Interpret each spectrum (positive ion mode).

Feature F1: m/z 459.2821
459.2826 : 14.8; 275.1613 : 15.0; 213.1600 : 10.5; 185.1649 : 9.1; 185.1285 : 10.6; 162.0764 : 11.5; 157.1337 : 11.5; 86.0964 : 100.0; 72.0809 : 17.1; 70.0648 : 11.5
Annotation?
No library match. No formula scored well. By mass alone: 157.1337 C8H17N2O+, 86.0964 C5H12N+, 72.0809 C4H10N+, 70.0648 C4H8N+. Often a marker: 86.0964 (leucine or isoleucine immonium); isomers are possible. Eluted at 6.0 min.

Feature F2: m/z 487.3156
487.3127 : 13.9 (C23H43N4O7+ precursor); 275.1623 : 20.1; 199.1803 : 13.0 (C11H23N2O+); 185.1279 : 11.9 (C9H17N2O2+); 162.0761 : 16.2 (C6H12NO4+); 157.1327 : 15.6 (C8H17N2O+); 129.1017 : 14.5 (C6H13N2O+); 120.0801 : 13.5 (C8H10N+); 86.0965 : 100.0 (C5H12N+); 72.0805 : 13.5 (C4H10N+)
Which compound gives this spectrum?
Ion formula probably C23H43N4O7+. A better scan would help confirm this. (p = 0.72). Eluted at 6.3 min.

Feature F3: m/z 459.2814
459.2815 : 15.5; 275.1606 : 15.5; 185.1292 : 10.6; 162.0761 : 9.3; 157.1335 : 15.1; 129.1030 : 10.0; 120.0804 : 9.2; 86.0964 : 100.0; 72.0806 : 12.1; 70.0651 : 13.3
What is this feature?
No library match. No formula scored well. By mass alone: 157.1335 C8H17N2O+, 120.0804 C8H10N+, 86.0964 C5H12N+, 72.0806 C4H10N+, 70.0651 C4H8N+. Often a marker: 86.0964 (leucine or isoleucine immonium); isomers are possible. Eluted at 6.0 min.

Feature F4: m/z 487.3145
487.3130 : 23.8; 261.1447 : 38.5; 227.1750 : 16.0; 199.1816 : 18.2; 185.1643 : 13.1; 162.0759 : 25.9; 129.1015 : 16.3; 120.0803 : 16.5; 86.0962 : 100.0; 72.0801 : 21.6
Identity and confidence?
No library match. No formula scored well. By mass alone: 120.0803 C8H10N+, 86.0962 C5H12N+, 72.0801 C4H10N+. Often a marker: 120.0803 (phenylalanine immonium), 86.0962 (leucine or isoleucine immonium); isomers are possible. Eluted at 5.9 min.

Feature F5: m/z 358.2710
358.2705 : 5.4 (C18H36N3O4+ precursor); 245.1862 : 12.2 (C12H25N2O3+ (loss of C6H11NO)); 228.1786 : 8.0; 227.1757 : 44.0 (C12H23N2O2+ (loss of C6H13NO2)); 199.1808 : 36.5 (C11H23N2O+ (loss of C7H13NO3)); 129.1019 : 4.2 (C6H13N2O+); 120.0809 : 4.6 (C8H10N+); 87.0991 : 5.5; 86.0964 : 100.0 (C5H12N+); 84.0809 : 4.7 (C5H10N+)
Annotation?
C18H36N3O4+; most likely C18H35N3O4 as [M+H]+. No structure assigned. (p = 0.98). Eluted at 6.3 min.
Ranked candidates for C18H35N3O4 [M+H]+: Leu-leu-leu, CC(C)CC(N)C(=O)NC(CC(C)C)C(=O)NC(CC(C)C)C(=O)O, p=15%; Ile-Ile-Ile, CCC(C)C(N)C(=O)NC(C(=O)NC(C(=O)O)C(C)CC)C(C)CC, p=4%; something else, p=81%

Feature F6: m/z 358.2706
358.2719 : 5.9 (C18H36N3O4+ precursor); 245.1867 : 7.7 (C12H25N2O3+ (loss of C6H11NO)); 228.1789 : 6.1; 227.1757 : 39.2 (C12H23N2O2+ (loss of C6H13NO2)); 199.1805 : 42.0 (C11H23N2O+ (loss of C7H13NO3)); 132.1015 : 8.2 (C6H14NO2+); 120.0809 : 8.4 (C8H10N+); 86.0966 : 100.0 (C5H12N+); 84.0807 : 5.8 (C5H10N+); 70.0650 : 8.2 (C4H8N+)
Identity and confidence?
C18H36N3O4+; most likely C18H35N3O4 as [M+H]+. No structure assigned. (p = 0.98). Eluted at 6.3 min.
Ranked candidates for C18H35N3O4 [M+H]+: Leu-leu-leu, CC(C)CC(N)C(=O)NC(CC(C)C)C(=O)NC(CC(C)C)C(=O)O, p=15%; Ile-Ile-Ile, CCC(C)C(N)C(=O)NC(C(=O)NC(C(=O)O)C(C)CC)C(C)CC, p=4%; something else, p=81%

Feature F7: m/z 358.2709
245.1865 : 7.6 (C12H25N2O3+ (loss of C6H11NO)); 227.1754 : 31.3 (C12H23N2O2+ (loss of C6H13NO2)); 199.1806 : 25.7 (C11H23N2O+ (loss of C7H13NO3)); 185.1650 : 3.4; 129.1024 : 6.9 (C6H13N2O+); 120.0806 : 10.1 (C8H10N+); 86.0962 : 100.0 (C5H12N+); 84.0806 : 6.4 (C5H10N+); 72.0806 : 5.0 (C4H10N+); 70.0650 : 7.4 (C4H8N+)
Which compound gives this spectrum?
C18H36N3O4+; most likely C18H35N3O4 as [M+H]+. No structure assigned. (p = 0.97). Eluted at 6.3 min.
Ranked candidates for C18H35N3O4 [M+H]+: Leu-leu-leu, CC(C)CC(N)C(=O)NC(CC(C)C)C(=O)NC(CC(C)C)C(=O)O, p=15%; Ile-Ile-Ile, CCC(C)C(N)C(=O)NC(C(=O)NC(C(=O)O)C(C)CC)C(C)CC, p=4%; something else, p=81%

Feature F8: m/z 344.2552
213.1592 : 46.6 (C11H21N2O2+ (loss of C6H13NO2)); 185.1648 : 42.6 (C10H21N2O+ (loss of C7H13NO3)); 146.1175 : 10.8 (C7H16NO2+ (loss of C10H18N2O2)); 129.1019 : 24.3 (C6H13N2O+); 120.0807 : 25.6 (C8H10N+); 110.0710 : 16.4 (C5H8N3+); 86.0960 : 100.0 (C5H12N+); 84.0803 : 14.7 (C5H10N+); 72.0807 : 40.1 (C4H10N+); 70.0650 : 14.3 (C4H8N+)
Identity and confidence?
Tentatively Val-Leu-Ile, CCC(C)C(NC(=O)C(CC(C)C)NC(=O)C(N)C(C)C)C(=O)O or a related isomer (C17H33N3O4, [M+H]+). Class: Polypeptides. (p = 0.51). Eluted at 5.9 min.
Ranked candidates for C17H33N3O4 [M+H]+: Val-Ile-Ile, CCC(C)C(NC(=O)C(NC(=O)C(N)C(C)C)C(C)CC)C(=O)O, p=6%; Val-Ile-Leu, CCC(C)C(NC(=O)C(N)C(C)C)C(=O)NC(CC(C)C)C(=O)O, p=4%; Val-Leu-Ile, CCC(C)C(NC(=O)C(CC(C)C)NC(=O)C(N)C(C)C)C(=O)O, p=3%; something else, p=87%

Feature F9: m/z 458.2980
242.1500 : 31.0 (C11H20N3O3+); 229.1539 : 17.7 (C11H21N2O3+); 185.1648 : 12.0 (C10H21N2O+); 129.1015 : 11.6 (C6H13N2O+); 120.0808 : 17.0 (C8H10N+); 116.0705 : 10.1 (C5H10NO2+); 104.0527 : 14.3; 86.0963 : 100.0 (C5H12N+); 72.0806 : 16.4 (C4H10N+); 70.0646 : 18.8 (C4H8N+)
Best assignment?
C21H40N5O6+; most likely C21H39N5O6 as [M+H]+. No structure assigned. (p = 0.73). Eluted at 5.9 min.

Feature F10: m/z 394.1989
394.1972 : 9.0 (C19H28N3O6+ precursor); 263.1024 : 28.3 (C13H15N2O4+ (loss of C6H13NO2)); 235.1073 : 10.9 (C12H15N2O3+ (loss of C7H13NO3)); 201.1229 : 9.2 (C9H17N2O3+ (loss of C10H11NO3)); 129.1013 : 9.4 (C6H13N2O+); 120.0808 : 100.0 (C8H10N+); 110.0725 : 8.9; 86.0963 : 51.1 (C5H12N+); 84.0806 : 7.6 (C5H10N+); 70.0649 : 11.6 (C4H8N+)
Annotation?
C19H28N3O6+; most likely C19H27N3O6 as [M+H]+. No structure assigned. (p = 0.91). Eluted at 6.2 min.
Ranked candidates for C19H27N3O6 [M+H]+: Ile-Asp-Phe, CCC(C)C(N)C(=O)NC(CC(=O)O)C(=O)NC(Cc1ccccc1)C(=O)O, p=20%; Leu-Asp-Phe, CC(C)CC(N)C(=O)NC(CC(=O)O)C(=O)NC(Cc1ccccc1)C(=O)O, p=11%; something else, p=69%

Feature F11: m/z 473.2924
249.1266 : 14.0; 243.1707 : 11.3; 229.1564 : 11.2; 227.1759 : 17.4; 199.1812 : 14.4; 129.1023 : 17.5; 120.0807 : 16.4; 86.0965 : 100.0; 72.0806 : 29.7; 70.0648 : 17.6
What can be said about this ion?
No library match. No formula scored well. By mass alone: 129.1023 C6H13N2O+, 120.0807 C8H10N+, 86.0965 C5H12N+, 72.0806 C4H10N+, 70.0648 C4H8N+. Often a marker: 120.0807 (phenylalanine immonium), 86.0965 (leucine or isoleucine immonium), 70.0648 (proline immonium); isomers are possible. Eluted at 6.4 min.

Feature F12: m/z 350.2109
219.1128 : 16.1 (C12H15N2O2+ (loss of C6H13NO2)); 191.1187 : 13.0 (C11H15N2O+ (loss of C7H13NO3)); 143.1183 : 15.9 (C7H15N2O+); 129.1022 : 25.7 (C6H13N2O+); 121.0840 : 11.1; 120.0805 : 100.0 (C8H10N+); 86.0962 : 66.2 (C5H12N+); 84.0809 : 21.8 (C5H10N+); 72.0804 : 11.2 (C4H10N+); 70.0649 : 31.4 (C4H8N+)
Which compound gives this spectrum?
Tentatively Leu-Ala-Phe, CC(C)CC(N)C(=O)NC(C)C(=O)NC(Cc1ccccc1)C(=O)O or a related isomer (C18H27N3O4, [M+H]+). (p = 0.51). Eluted at 6.2 min.

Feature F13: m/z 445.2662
445.2646 : 13.1 (C20H37N4O7+ precursor); 300.1549 : 16.4 (C13H22N3O5+ (loss of C7H15NO2)); 217.1542 : 19.9 (C10H21N2O3+); 201.1229 : 11.2 (C9H17N2O3+); 146.1183 : 19.5 (C7H16NO2+); 129.1019 : 20.9 (C6H13N2O+); 120.0803 : 17.7 (C8H10N+); 86.0961 : 100.0 (C5H12N+); 72.0800 : 18.3 (C4H10N+); 70.0645 : 20.4 (C4H8N+)
Annotation?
Ion formula probably C20H37N4O7+. This spectrum alone may not be enough to confirm it. (p = 0.69). Eluted at 6.2 min.

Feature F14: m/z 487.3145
487.3131 : 17.7 (C23H43N4O7+ precursor); 326.2433 : 11.4 (C17H32N3O3+ (loss of C6H11NO4)); 275.1603 : 28.8 (C12H23N2O5+); 213.1596 : 14.0 (C11H21N2O2+); 185.1650 : 19.7 (C10H21N2O+); 162.0758 : 20.9 (C6H12NO4+); 157.1351 : 12.8; 120.0806 : 13.2 (C8H10N+); 86.0966 : 100.0 (C5H12N+); 72.0802 : 17.9 (C4H10N+)
Best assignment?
Ion formula probably C23H43N4O7+. This spectrum alone may not be enough to confirm it. (p = 0.51). Eluted at 6.3 min.

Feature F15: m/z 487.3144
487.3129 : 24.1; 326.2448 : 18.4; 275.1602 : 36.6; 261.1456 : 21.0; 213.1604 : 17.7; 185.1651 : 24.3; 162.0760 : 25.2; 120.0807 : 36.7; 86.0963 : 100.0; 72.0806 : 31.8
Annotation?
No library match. No formula scored well. By mass alone: 120.0807 C8H10N+, 86.0963 C5H12N+, 72.0806 C4H10N+. Often a marker: 120.0807 (phenylalanine immonium), 86.0963 (leucine or isoleucine immonium); isomers are possible. Eluted at 6.1 min.

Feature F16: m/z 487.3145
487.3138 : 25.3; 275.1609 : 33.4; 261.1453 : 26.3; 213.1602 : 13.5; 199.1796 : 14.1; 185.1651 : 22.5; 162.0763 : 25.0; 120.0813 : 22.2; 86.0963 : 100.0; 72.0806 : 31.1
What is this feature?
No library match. No formula scored well. By mass alone: 120.0813 C8H10N+, 86.0963 C5H12N+, 72.0806 C4H10N+. Often a marker: 120.0813 (phenylalanine immonium), 86.0963 (leucine or isoleucine immonium); isomers are possible. Eluted at 6.1 min.

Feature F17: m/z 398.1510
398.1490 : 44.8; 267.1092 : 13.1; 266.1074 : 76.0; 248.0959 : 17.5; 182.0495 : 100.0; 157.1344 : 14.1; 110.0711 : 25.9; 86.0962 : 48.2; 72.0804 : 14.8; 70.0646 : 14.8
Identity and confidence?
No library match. Formula candidates: C16H24N5O5S+ (94% of fragment height). Precursor loses C5H8O4 to 266.1074. By mass alone: 110.0711 C5H8N3+, 86.0962 C5H12N+, 72.0804 C4H10N+, 70.0646 C4H8N+. Often a marker: 110.0711 (histidine immonium), 86.0962 (leucine or isoleucine immonium); isomers are possible. Eluted at 6.3 min.

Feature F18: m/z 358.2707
245.1860 : 7.1 (C12H25N2O3+ (loss of C6H11NO)); 227.1753 : 29.8 (C12H23N2O2+ (loss of C6H13NO2)); 199.1808 : 27.5 (C11H23N2O+ (loss of C7H13NO3)); 129.1021 : 6.0 (C6H13N2O+); 120.0810 : 8.2 (C8H10N+); 87.0995 : 4.5; 86.0962 : 100.0 (C5H12N+); 84.0803 : 8.4 (C5H10N+); 72.0805 : 4.1 (C4H10N+); 70.0646 : 7.7 (C4H8N+)
Which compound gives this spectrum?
C18H36N3O4+; most likely C18H35N3O4 as [M+H]+. No structure assigned. (p = 0.97). Eluted at 6.1 min.
Ranked candidates for C18H35N3O4 [M+H]+: Leu-leu-leu, CC(C)CC(N)C(=O)NC(CC(C)C)C(=O)NC(CC(C)C)C(=O)O, p=15%; Ile-Ile-Ile, CCC(C)C(N)C(=O)NC(C(=O)NC(C(=O)O)C(C)CC)C(C)CC, p=4%; something else, p=81%

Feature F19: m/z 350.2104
219.1132 : 25.7 (C12H15N2O2+ (loss of C6H13NO2)); 203.1392 : 8.5 (C9H19N2O3+ (loss of C9H9NO)); 191.1183 : 10.7 (C11H15N2O+ (loss of C7H13NO3)); 143.1183 : 13.4 (C7H15N2O+); 129.1035 : 12.8; 120.0809 : 100.0 (C8H10N+); 86.0964 : 57.5 (C5H12N+); 84.0806 : 14.4 (C5H10N+); 72.0814 : 9.6 (C4H10N+); 70.0648 : 20.5 (C4H8N+)
What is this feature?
Tentatively Leu-Ala-Phe, CC(C)CC(N)C(=O)NC(C)C(=O)NC(Cc1ccccc1)C(=O)O or a related isomer (C18H27N3O4, [M+H]+). (p = 0.51). Eluted at 6.2 min.

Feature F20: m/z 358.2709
245.1862 : 9.2 (C12H25N2O3+ (loss of C6H11NO)); 228.1786 : 5.9; 227.1759 : 44.4 (C12H23N2O2+ (loss of C6H13NO2)); 199.1806 : 36.5 (C11H23N2O+ (loss of C7H13NO3)); 129.1022 : 12.5 (C6H13N2O+); 120.0807 : 14.2 (C8H10N+); 87.0996 : 5.6; 86.0963 : 100.0 (C5H12N+); 84.0811 : 12.8 (C5H10N+); 70.0649 : 9.9 (C4H8N+)
Annotation?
C18H36N3O4+; most likely C18H35N3O4 as [M+H]+. No structure assigned. (p = 0.96). Eluted at 6.0 min.
Ranked candidates for C18H35N3O4 [M+H]+: Leu-leu-leu, CC(C)CC(N)C(=O)NC(CC(C)C)C(=O)NC(CC(C)C)C(=O)O, p=15%; Ile-Ile-Ile, CCC(C)C(N)C(=O)NC(C(=O)NC(C(=O)O)C(C)CC)C(C)CC, p=4%; something else, p=81%

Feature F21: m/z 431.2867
310.2118 : 12.1 (C16H28N3O3+ (loss of C4H11NO3)); 219.1333 : 15.2 (C9H19N2O4+); 217.1541 : 27.1 (C10H21N2O3+); 215.1391 : 12.6 (C10H19N2O3+); 213.1605 : 14.9 (C11H21N2O2+); 187.1438 : 17.2 (C9H19N2O2+); 185.1645 : 10.9 (C10H21N2O+); 129.1022 : 11.7 (C6H13N2O+); 86.0962 : 100.0 (C5H12N+); 72.0803 : 17.7 (C4H10N+)
Annotation?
Ion formula probably C20H39N4O6+. (p = 0.58). Eluted at 6.0 min.

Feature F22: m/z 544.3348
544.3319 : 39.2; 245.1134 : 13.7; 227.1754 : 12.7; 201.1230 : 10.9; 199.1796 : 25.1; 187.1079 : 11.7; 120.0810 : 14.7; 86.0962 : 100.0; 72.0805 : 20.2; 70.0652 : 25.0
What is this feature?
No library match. No formula scored well. By mass alone: 120.0810 C8H10N+, 86.0962 C5H12N+, 72.0805 C4H10N+, 70.0652 C4H8N+. Often a marker: 86.0962 (leucine or isoleucine immonium), 70.0652 (proline immonium); isomers are possible. Eluted at 6.2 min.

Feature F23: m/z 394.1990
394.1967 : 8.4 (C19H28N3O6+ precursor); 263.1017 : 29.5 (C13H15N2O4+ (loss of C6H13NO2)); 247.1285 : 9.5 (C10H19N2O5+ (loss of C9H9NO)); 235.1072 : 7.8 (C12H15N2O3+ (loss of C7H13NO3)); 132.1017 : 9.2 (C6H14NO2+); 129.1022 : 9.7 (C6H13N2O+); 121.0837 : 7.0; 120.0803 : 100.0 (C8H10N+); 86.0959 : 35.6 (C5H12N+); 70.0646 : 11.1 (C4H8N+)
Which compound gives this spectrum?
C19H28N3O6+; most likely C19H27N3O6 as [M+H]+. No structure assigned. Class: Polypeptides. (p = 0.96). Eluted at 6.2 min.
Ranked candidates for C19H27N3O6 [M+H]+: Phe-Asp-Ile, CCC(C)C(NC(=O)C(CC(=O)O)NC(=O)C(N)Cc1ccccc1)C(=O)O, p=19%; Phe-Asp-Leu, CC(C)CC(NC(=O)C(CC(=O)O)NC(=O)C(N)Cc1ccccc1)C(=O)O, p=13%; something else, p=68%

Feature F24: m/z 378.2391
376.2229 : 12.5; 263.1395 : 25.0 (C14H19N2O3+ (loss of C6H13NO)); 214.1629 : 9.8; 213.1599 : 84.6 (C11H21N2O2+ (loss of C9H11NO2)); 185.1646 : 77.8 (C10H21N2O+ (loss of C10H11NO3)); 164.0742 : 10.1; 120.0807 : 24.6 (C8H10N+); 86.0964 : 100.0 (C5H12N+); 72.0808 : 31.9 (C4H10N+); 70.0649 : 20.8 (C4H8N+)
What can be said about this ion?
Tentatively Leu-Val-Phe, CC(C)CC(N)C(=O)NC(C(=O)NC(Cc1ccccc1)C(=O)O)C(C)C or a related isomer (C20H31N3O4, [M+H]+). Class: Polypeptides. (p = 0.52). Eluted at 6.1 min.
Ranked candidates for C20H31N3O4 [M+H]+: Leu-Val-Phe, CC(C)CC(N)C(=O)NC(C(=O)NC(Cc1ccccc1)C(=O)O)C(C)C, p=18%; Ile-Val-Phe, CCC(C)C(N)C(=O)NC(C(=O)NC(Cc1ccccc1)C(=O)O)C(C)C, p=9%; Val-Ile-Phe, CCC(C)C(NC(=O)C(N)C(C)C)C(=O)NC(Cc1ccccc1)C(=O)O, p=3%; something else, p=70%

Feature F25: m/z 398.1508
398.1491 : 42.5 (C16H24N5O5S+ precursor); 267.1101 : 10.6; 266.1070 : 68.2 (C11H16N5OS+ (loss of C5H8O4)); 248.0967 : 14.6 (C11H14N5S+ (loss of C5H10O5)); 183.0518 : 10.2; 182.0494 : 100.0 (C6H8N5S+); 157.1346 : 7.5; 120.0805 : 14.9 (C8H10N+); 110.0710 : 12.8 (C5H8N3+); 86.0961 : 26.4 (C5H12N+)
What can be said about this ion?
Tentatively 2-Methylthioribosyl-trans-zeatin, CSc1nc(NCC=C(C)CO)c2ncn(C3OC(CO)C(O)C3O)c2n1 (C16H23N5O5S, [M+H]+). (p = 0.65). Eluted at 6.4 min.
Ranked candidates for C16H23N5O5S [M+H]+: 2-Methylthioribosyl-trans-zeatin, CSc1nc(NCC=C(C)CO)c2ncn(C3OC(CO)C(O)C3O)c2n1, p=65%; something else, p=35%

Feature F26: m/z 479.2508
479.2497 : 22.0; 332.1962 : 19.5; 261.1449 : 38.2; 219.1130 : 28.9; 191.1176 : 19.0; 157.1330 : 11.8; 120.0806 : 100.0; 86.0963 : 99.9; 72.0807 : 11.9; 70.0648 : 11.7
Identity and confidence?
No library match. Formula candidates: C23H35N4O7+ (91% of fragment height). By mass alone: 120.0806 C8H10N+, 86.0963 C5H12N+, 72.0807 C4H10N+, 70.0648 C4H8N+. Often a marker: 120.0806 (phenylalanine immonium), 86.0963 (leucine or isoleucine immonium); isomers are possible. Eluted at 6.3 min.

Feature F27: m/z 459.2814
459.2807 : 17.2 (C21H39N4O7+ precursor); 328.1876 : 16.3; 213.1600 : 19.1 (C11H21N2O2+); 201.1225 : 19.3 (C9H17N2O3+); 185.1646 : 16.9 (C10H21N2O+); 146.1175 : 18.6 (C7H16NO2+); 129.1022 : 15.9 (C6H13N2O+); 86.0964 : 100.0 (C5H12N+); 72.0806 : 33.8 (C4H10N+); 70.0645 : 19.0 (C4H8N+)
What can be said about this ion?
Tentatively CCC(C)C(N)C(=O)NC(CC(C)C)C(=O)NC(CC(=O)O)C(=O)NC(C(=O)O)C(C)C or a related isomer (C21H38N4O7, [M+H]+). (p = 0.52). Eluted at 6.3 min.

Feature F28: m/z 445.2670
300.1548 : 19.4 (C13H22N3O5+ (loss of C7H15NO2)); 229.1179 : 15.9 (C10H17N2O4+); 217.1532 : 28.5; 201.1232 : 13.4 (C9H17N2O3+); 146.1170 : 27.5 (C7H16NO2+); 129.1021 : 24.3 (C6H13N2O+); 120.0810 : 13.3 (C8H10N+); 86.0962 : 100.0 (C5H12N+); 72.0802 : 17.9 (C4H10N+); 70.0650 : 17.6 (C4H8N+)
What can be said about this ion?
Ion formula probably C20H37N4O7+. This spectrum alone may not be enough to confirm it. (p = 0.75). Eluted at 6.1 min.

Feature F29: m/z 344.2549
213.1593 : 64.1 (C11H21N2O2+ (loss of C6H13NO2)); 185.1646 : 46.0 (C10H21N2O+ (loss of C7H13NO3)); 146.1179 : 15.7 (C7H16NO2+ (loss of C10H18N2O2)); 134.0449 : 13.0 (C4H8NO4+); 120.0804 : 16.7 (C8H10N+); 110.0714 : 20.7 (C5H8N3+); 86.0964 : 100.0 (C5H12N+); 84.0809 : 14.6 (C5H10N+); 72.0803 : 28.8 (C4H10N+); 70.0651 : 12.0 (C4H8N+)
Which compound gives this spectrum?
Tentatively Val-Leu-Ile, CCC(C)C(NC(=O)C(CC(C)C)NC(=O)C(N)C(C)C)C(=O)O or a related isomer (C17H33N3O4, [M+H]+). Class: Polypeptides. (p = 0.51). Eluted at 5.9 min.
Ranked candidates for C17H33N3O4 [M+H]+: Val-Ile-Ile, CCC(C)C(NC(=O)C(NC(=O)C(N)C(C)C)C(C)CC)C(=O)O, p=6%; Val-Ile-Leu, CCC(C)C(NC(=O)C(N)C(C)C)C(=O)NC(CC(C)C)C(=O)O, p=4%; Val-Leu-Ile, CCC(C)C(NC(=O)C(CC(C)C)NC(=O)C(N)C(C)C)C(=O)O, p=3%; something else, p=87%

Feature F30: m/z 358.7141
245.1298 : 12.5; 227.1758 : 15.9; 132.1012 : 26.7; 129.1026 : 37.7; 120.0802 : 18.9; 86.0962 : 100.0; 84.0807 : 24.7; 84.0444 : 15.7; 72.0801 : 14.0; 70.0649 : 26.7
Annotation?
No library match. No formula scored well. By mass alone: 129.1026 C6H13N2O+, 120.0802 C8H10N+, 86.0962 C5H12N+, 84.0807 C5H10N+, 84.0444 C4H6NO+, 72.0801 C4H10N+, 70.0649 C4H8N+. Often a marker: 120.0802 (phenylalanine immonium), 86.0962 (leucine or isoleucine immonium), 84.0807 (lysine or pipecolate immonium); isomers are possible. Eluted at 5.8 min.

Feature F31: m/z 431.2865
310.2134 : 11.1; 217.1555 : 27.8 (C10H21N2O3+); 215.1392 : 12.6 (C10H19N2O3+); 187.1448 : 18.5 (C9H19N2O2+); 136.0755 : 15.6 (C8H10NO+); 129.1021 : 15.7 (C6H13N2O+); 86.0964 : 100.0 (C5H12N+); 84.0809 : 9.9 (C5H10N+); 72.0806 : 12.8 (C4H10N+); 70.0652 : 10.1 (C4H8N+)
What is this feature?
Ion formula probably C20H39N4O6+. (p = 0.58). Eluted at 6.0 min.

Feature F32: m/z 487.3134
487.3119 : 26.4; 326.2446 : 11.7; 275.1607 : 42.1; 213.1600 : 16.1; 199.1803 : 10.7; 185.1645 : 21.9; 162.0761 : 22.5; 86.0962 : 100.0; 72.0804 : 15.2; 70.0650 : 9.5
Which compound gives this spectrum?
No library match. No formula scored well. By mass alone: 86.0962 C5H12N+, 72.0804 C4H10N+, 70.0650 C4H8N+. Often a marker: 86.0962 (leucine or isoleucine immonium); isomers are possible. Eluted at 6.3 min.

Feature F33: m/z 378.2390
263.1404 : 11.6 (C17H17N3+•); 214.1631 : 8.5; 213.1599 : 83.3 (C11H21N2O2+ (loss of C9H11NO2)); 185.1650 : 77.4 (C10H21N2O+ (loss of C10H11NO3)); 166.0869 : 10.1 (C9H12NO2+); 164.0735 : 10.4; 120.0809 : 18.5 (C8H10N+); 86.0962 : 100.0 (C5H12N+); 72.0807 : 25.2 (C4H10N+); 70.0648 : 11.8 (C4H8N+)
Identity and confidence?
Tentatively Leu-Val-Phe, CC(C)CC(N)C(=O)NC(C(=O)NC(Cc1ccccc1)C(=O)O)C(C)C or a related isomer (C20H31N3O4, [M+H]+). Class: Polypeptides. (p = 0.52). Eluted at 6.1 min.
Ranked candidates for C20H31N3O4 [M+H]+: Leu-Val-Phe, CC(C)CC(N)C(=O)NC(C(=O)NC(Cc1ccccc1)C(=O)O)C(C)C, p=18%; Ile-Val-Phe, CCC(C)C(N)C(=O)NC(C(=O)NC(Cc1ccccc1)C(=O)O)C(C)C, p=9%; Val-Ile-Phe, CCC(C)C(NC(=O)C(N)C(C)C)C(=O)NC(Cc1ccccc1)C(=O)O, p=3%; something else, p=70%

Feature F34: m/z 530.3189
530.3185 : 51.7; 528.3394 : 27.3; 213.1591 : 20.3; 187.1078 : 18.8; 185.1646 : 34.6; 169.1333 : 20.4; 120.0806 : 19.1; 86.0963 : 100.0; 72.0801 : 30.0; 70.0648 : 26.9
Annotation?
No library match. No formula scored well. By mass alone: 120.0806 C8H10N+, 86.0963 C5H12N+, 72.0801 C4H10N+, 70.0648 C4H8N+. Often a marker: 120.0806 (phenylalanine immonium), 86.0963 (leucine or isoleucine immonium), 70.0648 (proline immonium); isomers are possible. Eluted at 5.8 min.

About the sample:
Organism or sample type: Vibrio coralliilyticus
Instrument: impact II
Study design: Reference dataset of bacterial culture extracts contributed to the microbeMASST library. It includes Burkholderia thailandensis isolates grown in culture and Vibrio coralliilyticus and Pseudoalteromonas strains isolated from coral. Culture medium blanks are included.
Extract: dried (lyophilized) material
Material: bacterial culture from coral isolate
MassIVE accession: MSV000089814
